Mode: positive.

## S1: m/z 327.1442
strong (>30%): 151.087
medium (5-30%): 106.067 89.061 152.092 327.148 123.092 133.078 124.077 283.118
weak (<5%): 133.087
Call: Ion formula probably C14H24NaO7+. The call may need more than this one scan. Much of the strong signal is not assigned to this ion. RT = 165 s

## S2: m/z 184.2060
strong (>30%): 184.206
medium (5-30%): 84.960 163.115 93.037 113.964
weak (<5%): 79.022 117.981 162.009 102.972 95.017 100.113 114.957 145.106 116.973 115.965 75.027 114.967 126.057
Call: Ion formula probably C12H26N+. May be an in-source fragment. RT = 166 s

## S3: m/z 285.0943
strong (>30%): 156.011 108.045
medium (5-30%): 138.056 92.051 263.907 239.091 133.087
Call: By mass alone: 138.056 C7H8NO2+, 92.051 C6H6N+. RT = 167 s

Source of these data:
MS platform: Q Exactive
Study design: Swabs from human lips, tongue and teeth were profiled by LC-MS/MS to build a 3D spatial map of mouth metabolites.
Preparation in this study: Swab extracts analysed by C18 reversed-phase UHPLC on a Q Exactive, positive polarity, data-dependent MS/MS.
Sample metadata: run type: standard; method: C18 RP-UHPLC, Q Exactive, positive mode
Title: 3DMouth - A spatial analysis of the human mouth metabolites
Tags: Human, Swab, Mouth, Teeth
Repository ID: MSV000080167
